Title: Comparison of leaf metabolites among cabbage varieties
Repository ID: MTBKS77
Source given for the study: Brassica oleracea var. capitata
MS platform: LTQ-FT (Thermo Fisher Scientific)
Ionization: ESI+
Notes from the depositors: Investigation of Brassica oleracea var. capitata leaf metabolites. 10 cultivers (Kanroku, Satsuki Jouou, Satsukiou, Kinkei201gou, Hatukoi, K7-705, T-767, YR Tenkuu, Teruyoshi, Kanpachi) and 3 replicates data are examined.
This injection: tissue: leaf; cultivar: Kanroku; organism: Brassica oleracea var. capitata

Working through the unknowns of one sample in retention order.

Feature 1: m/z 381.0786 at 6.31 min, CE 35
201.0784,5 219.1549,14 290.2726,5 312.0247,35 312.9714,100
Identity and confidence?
Reads as inorganic or metal-containing ion. A better scan would help confirm this.

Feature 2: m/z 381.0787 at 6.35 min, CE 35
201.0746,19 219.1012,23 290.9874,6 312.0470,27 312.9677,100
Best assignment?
Reads as inorganic or metal-containing ion. A better scan would help confirm this.

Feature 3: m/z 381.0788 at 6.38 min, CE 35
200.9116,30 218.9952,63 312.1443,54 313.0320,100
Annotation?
Reads as inorganic or metal-containing ion. A better scan would help confirm this.

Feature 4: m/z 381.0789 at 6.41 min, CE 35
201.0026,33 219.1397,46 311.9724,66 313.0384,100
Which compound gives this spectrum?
Reads as inorganic or metal-containing ion. A better scan would help confirm this.

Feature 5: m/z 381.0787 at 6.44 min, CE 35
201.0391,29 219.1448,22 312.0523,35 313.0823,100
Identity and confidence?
Reads as inorganic or metal-containing ion. A better scan would help confirm this.

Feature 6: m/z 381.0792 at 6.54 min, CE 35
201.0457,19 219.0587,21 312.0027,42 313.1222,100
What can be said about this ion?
Reads as inorganic or metal-containing ion. A better scan would help confirm this.

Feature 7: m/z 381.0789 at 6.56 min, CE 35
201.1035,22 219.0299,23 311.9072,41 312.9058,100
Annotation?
Reads as inorganic or metal-containing ion. A better scan would help confirm this.

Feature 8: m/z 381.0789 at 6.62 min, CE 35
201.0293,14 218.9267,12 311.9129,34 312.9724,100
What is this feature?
Reads as inorganic or metal-containing ion.

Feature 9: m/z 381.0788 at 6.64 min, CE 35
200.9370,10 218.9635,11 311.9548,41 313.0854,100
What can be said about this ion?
Reads as inorganic or metal-containing ion. A better scan would help confirm this.

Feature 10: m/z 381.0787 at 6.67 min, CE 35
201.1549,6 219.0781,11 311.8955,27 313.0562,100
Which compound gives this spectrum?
Reads as inorganic or metal-containing ion. A better scan would help confirm this.

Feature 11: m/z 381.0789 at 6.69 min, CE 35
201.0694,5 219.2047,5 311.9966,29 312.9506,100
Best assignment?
Reads as inorganic or metal-containing ion. A better scan would help confirm this.

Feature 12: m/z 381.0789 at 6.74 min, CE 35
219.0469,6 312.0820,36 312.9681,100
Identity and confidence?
Reads as inorganic or metal-containing ion. A better scan would help confirm this.

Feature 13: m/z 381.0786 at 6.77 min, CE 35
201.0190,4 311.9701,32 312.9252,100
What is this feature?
Reads as inorganic or metal-containing ion.

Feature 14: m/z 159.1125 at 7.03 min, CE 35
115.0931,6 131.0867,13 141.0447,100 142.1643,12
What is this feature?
Composition C7H15N2O2+; not identified further. A better scan would help confirm this. Much of the strong signal is not assigned to this ion.

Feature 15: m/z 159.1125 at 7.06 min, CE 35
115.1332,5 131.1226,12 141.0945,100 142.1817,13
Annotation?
Composition C7H15N2O2+; not identified further. A better scan would help confirm this. Much of the strong signal is not assigned to this ion.
